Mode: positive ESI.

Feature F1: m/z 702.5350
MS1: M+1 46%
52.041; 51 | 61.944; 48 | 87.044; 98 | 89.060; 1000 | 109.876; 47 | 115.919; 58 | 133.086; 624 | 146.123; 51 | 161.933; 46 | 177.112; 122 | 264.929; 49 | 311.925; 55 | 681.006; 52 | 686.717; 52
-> Ion formula probably C35H76NO12+. Estimated probability 0.58. Retention 1686 s. CE 30.
Annotated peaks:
- 87.044 C4H7O2+
- 89.060 C4H9O2+
- 133.086 C6H13O3+
- 177.112 C8H17O4+
Possible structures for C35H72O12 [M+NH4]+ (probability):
- CCCCCCCCCCCCCOCCOCCOCCOCCOCCOCCOCCOCCOCCOCCOCCO (22%)
- other (78%)

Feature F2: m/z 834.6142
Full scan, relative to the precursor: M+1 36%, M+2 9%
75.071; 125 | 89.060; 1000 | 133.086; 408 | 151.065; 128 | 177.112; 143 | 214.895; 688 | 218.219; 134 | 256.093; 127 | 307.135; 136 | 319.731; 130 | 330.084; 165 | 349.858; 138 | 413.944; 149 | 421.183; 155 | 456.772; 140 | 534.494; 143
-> Fragments with one fitting formula: 133.086 C6H13O3+, 89.060 C4H9O2+. No confident formula. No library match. Retention 1687 s. CE 30.

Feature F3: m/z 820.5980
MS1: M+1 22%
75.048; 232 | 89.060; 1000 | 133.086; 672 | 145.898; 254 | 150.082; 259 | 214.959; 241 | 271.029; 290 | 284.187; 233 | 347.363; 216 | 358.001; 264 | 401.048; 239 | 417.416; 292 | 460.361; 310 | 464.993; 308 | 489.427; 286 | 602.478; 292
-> Fragments with one fitting formula: 133.086 C6H13O3+, 89.060 C4H9O2+. No confident formula. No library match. Retention 1687 s. CE 30.

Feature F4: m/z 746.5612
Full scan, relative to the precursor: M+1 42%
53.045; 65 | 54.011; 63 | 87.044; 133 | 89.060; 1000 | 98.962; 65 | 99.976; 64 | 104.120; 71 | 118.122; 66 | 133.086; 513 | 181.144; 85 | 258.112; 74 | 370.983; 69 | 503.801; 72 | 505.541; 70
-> Tentatively CCCCCCCCCCCCCOCCOCCOCCOCCOCCOCCOCCOCCOCCOCCOCCOCCO or a related isomer (C37H76O13, [M+NH4]+). Estimated probability 0.51. Retention 1687 s. CE 30.
Annotated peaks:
- 87.044 C4H7O2+
- 89.060 C4H9O2+
- 133.086 C6H13O3+
- 258.112 C15H16NO3+
Possible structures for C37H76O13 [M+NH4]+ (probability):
- CCCCCCCCCCCCCOCCOCCOCCOCCOCCOCCOCCOCCOCCOCCOCCOCCO (27%)
- CC(C)CCCCCCCCCCOCCOCCOCCOCCOCCOCCOCCOCCOCCOCCOCCOCCO (4%)
- other (69%)

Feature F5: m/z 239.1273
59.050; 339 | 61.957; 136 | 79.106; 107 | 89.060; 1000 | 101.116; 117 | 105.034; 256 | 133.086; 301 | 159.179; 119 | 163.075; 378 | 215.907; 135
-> C13H19O4+; most likely C13H18O4 as [M+H]+. No structure assigned. Estimated probability 0.74. The spectrum may be mixed. Retention 1688 s. CE 30.
Annotated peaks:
- 59.050 C3H7O+
- 89.060 C4H9O2+
- 105.034 C7H5O+
- 133.086 C6H13O3+
- 163.075 C10H11O2+ (C3H8O2 lost)

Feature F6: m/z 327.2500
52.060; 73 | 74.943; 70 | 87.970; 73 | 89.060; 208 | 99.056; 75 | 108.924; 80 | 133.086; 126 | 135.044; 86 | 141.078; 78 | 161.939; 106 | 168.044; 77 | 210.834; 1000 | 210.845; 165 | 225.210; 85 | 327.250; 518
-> Fragments with one fitting formula: 133.086 C6H13O3+, 89.060 C4H9O2+. No confident formula. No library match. The spectrum may be mixed. Retention 1688 s. CE 30.

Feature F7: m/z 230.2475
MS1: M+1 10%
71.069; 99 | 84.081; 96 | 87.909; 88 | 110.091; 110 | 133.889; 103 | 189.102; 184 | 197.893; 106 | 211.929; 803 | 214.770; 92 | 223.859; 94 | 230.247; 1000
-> Ion formula probably C14H32NO+. Much of the strong signal is not assigned to this ion. Retention 1689 s. CE 30.

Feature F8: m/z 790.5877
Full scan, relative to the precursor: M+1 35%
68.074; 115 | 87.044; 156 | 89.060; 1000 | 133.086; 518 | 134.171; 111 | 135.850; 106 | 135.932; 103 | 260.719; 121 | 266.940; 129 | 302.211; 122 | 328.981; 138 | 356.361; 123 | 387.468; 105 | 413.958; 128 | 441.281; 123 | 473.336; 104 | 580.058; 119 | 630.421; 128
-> Ion formula probably C39H84NO14+. This spectrum alone may not be enough to confirm it. Estimated probability 0.76. Retention 1689 s. CE 30.
Annotated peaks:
- 87.044 C4H7O2+
- 89.060 C4H9O2+
- 133.086 C6H13O3+
- 302.211 C19H28NO2+
Possible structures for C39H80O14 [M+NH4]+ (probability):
- CCCCCCCCCCCCCOCCOCCOCCOCCOCCOCCOCCOCCOCCOCCOCCOCCOCCO (19%)
- CC(C)CCCCCCCCCCOCCOCCOCCOCCOCCOCCOCCOCCOCCOCCOCCOCCOCCO (3%)
- other (78%)

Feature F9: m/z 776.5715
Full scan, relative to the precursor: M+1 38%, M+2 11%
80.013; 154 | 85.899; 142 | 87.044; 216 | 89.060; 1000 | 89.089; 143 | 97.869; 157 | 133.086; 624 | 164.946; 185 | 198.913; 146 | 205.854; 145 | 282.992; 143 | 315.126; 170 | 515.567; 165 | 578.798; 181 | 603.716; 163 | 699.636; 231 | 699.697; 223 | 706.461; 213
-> Ion formula probably C38H82NO14+. This spectrum alone may not be enough to confirm it. Retention 1689 s. CE 30.

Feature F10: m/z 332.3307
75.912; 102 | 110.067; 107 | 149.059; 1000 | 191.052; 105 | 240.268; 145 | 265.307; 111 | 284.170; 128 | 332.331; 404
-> Ion formula probably C23H42N+. Much of the strong signal is not assigned to this ion. The spectrum may be mixed. Retention 1690 s. CE 30.

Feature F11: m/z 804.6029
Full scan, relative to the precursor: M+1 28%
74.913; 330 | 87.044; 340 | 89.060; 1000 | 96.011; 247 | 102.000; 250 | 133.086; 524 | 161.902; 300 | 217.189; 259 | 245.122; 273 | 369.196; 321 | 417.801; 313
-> Fragments with one fitting formula: 133.086 C6H13O3+, 89.060 C4H9O2+, 87.044 C4H7O2+. No confident formula. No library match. Retention 1691 s. CE 30.

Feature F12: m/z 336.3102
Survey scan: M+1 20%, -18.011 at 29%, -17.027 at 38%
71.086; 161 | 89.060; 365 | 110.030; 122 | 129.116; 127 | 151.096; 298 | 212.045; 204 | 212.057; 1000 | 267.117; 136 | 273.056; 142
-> Fragments with one fitting formula: 151.096 C6H15O4+, 89.060 C4H9O2+. No confident formula. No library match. Retention 1692 s. CE 30.

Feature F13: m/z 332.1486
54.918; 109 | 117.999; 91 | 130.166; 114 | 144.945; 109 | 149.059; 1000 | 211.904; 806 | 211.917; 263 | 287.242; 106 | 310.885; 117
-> Ion formula probably C18H22NO5+. This scan alone may not settle the call. The spectrum may be mixed. Retention 1692 s. CE 30.

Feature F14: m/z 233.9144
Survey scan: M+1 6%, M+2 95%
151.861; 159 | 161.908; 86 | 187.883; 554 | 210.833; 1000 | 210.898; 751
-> Likely inorganic or metal-containing ion. Estimated probability 0.65. Retention 1693 s. CE 30.

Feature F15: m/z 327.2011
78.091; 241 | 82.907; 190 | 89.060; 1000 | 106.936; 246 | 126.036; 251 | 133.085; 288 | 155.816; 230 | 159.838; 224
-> [M+H]+ of C14H30O8; best candidate, uncertain: heptaethylene glycol, OCCOCCOCCOCCOCCOCCOCCO. The spectrum may be mixed. Retention 1693 s. CE 30.

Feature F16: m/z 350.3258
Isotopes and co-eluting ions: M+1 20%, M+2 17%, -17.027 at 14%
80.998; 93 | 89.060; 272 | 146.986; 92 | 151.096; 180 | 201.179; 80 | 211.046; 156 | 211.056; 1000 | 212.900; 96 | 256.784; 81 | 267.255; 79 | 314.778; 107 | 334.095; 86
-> Ion formula probably C19H44NO4+. Much of the strong signal is not assigned to this ion. Retention 1694 s. CE 30.

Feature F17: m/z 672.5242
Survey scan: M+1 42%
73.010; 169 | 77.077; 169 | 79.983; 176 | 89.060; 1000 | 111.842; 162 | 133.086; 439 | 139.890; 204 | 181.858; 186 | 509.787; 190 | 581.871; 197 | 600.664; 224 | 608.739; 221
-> Fragments with one fitting formula: 133.086 C6H13O3+, 89.060 C4H9O2+. No confident formula. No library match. Retention 1694 s. CE 30.

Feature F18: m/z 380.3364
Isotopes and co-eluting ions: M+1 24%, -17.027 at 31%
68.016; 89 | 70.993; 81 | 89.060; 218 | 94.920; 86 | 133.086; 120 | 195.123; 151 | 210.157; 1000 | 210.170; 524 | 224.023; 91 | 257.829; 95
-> Ion formula probably C20H46NO5+. This spectrum alone may not be enough to confirm it. Retention 1695 s. CE 30.

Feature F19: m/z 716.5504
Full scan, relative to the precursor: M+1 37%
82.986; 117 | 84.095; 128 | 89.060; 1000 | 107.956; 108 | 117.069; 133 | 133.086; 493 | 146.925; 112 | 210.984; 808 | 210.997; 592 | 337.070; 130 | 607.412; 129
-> Fragments with one fitting formula: 133.086 C6H13O3+, 89.060 C4H9O2+. No confident formula. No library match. Retention 1696 s. CE 30.

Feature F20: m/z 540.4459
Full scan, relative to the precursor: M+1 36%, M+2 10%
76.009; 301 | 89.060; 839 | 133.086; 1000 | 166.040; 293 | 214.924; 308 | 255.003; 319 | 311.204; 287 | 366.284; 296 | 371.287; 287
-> Ion formula probably C28H62NO8+. Retention 1699 s. CE 30.

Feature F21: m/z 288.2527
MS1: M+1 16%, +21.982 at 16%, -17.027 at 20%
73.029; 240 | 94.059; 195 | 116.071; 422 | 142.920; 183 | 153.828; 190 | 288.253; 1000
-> Ion formula probably C16H34NO3+. Estimated probability 0.89. Retention 1700 s. CE 30.
Annotated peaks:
- 73.029 C3H5O2+
- 116.071 C5H10NO2+
- 288.253 precursor

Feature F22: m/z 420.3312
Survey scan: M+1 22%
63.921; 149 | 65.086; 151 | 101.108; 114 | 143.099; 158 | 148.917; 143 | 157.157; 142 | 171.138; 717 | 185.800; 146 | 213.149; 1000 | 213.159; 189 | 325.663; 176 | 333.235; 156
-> Ion formula probably C22H46NO6+. This scan alone may not settle the call. Estimated probability 0.75. Retention 1701 s. CE 30.
Annotated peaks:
- 171.138 C10H19O2+
- 213.149 C12H21O3+
Possible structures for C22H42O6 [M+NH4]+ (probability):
- Triethylene glycol bis(2-ethylhexanoate), CCCCC(CC)C(=O)OCCOCCOCCOC(=O)C(CC)CCCC (13%)
- other (87%)

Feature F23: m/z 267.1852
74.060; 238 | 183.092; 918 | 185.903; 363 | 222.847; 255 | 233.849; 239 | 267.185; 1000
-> Ion formula C18H23N2+; adduct and structure open. The spectrum may be mixed. Retention 1701 s. CE 30.

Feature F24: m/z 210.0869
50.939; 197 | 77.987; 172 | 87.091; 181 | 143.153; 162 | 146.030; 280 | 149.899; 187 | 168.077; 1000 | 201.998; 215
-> Neutral losses: C2H2O to 168.077. Fragments with one fitting formula: 168.077 C7H10N3O2+. No confident formula. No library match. The spectrum may be mixed. Retention 1701 s. CE 30.

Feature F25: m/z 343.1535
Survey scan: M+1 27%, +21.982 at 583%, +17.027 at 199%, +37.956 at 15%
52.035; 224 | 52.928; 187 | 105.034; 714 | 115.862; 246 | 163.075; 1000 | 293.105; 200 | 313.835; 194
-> [M+H]+ of C20H22O5; best candidate, uncertain: Di(propylene glycol) dibenzoate, CC(COCC(C)OC(=O)c1ccccc1)OC(=O)c1ccccc1. Estimated probability 0.51. Retention 1702 s. CE 30.
Annotated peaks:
- 105.034 C7H5O+
- 163.075 C10H11O2+
Possible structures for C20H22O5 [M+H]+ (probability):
- Di(propylene glycol) dibenzoate, CC(COCC(C)OC(=O)c1ccccc1)OC(=O)c1ccccc1 (51%)
- 2-(2-benzoyloxypropoxy)propyl benzoate, CC(COC(=O)c1ccccc1)OCC(C)OC(=O)c1ccccc1 (28%)
- 3-(3-benzoyloxypropoxy)propyl benzoate, O=C(OCCCOCCCOC(=O)c1ccccc1)c1ccccc1 (12%)
- 3-(2-benzoyloxypropoxy)propyl benzoate, CC(COCCCOC(=O)c1ccccc1)OC(=O)c1ccccc1 (3%)
- other (6%)

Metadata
MS platform: Thermo Q Exactive HF-X Orbitrap
Sample metadata: method: reversed phase C30, polarity switching; run type: pooled QC; material: Blood (plasma); sample source: Plasma VLDL Fraction; chromatography: Reversed phase; Thermo Accucore C30 (150 x 2.1 mm, 2.6 µm); sec fraction: QC Pool
Project: Lipidomics characterization from plasma VLDL fractions isolated from human PNPLA3 wild type and human PNPLA3(I148M) knock in mice.
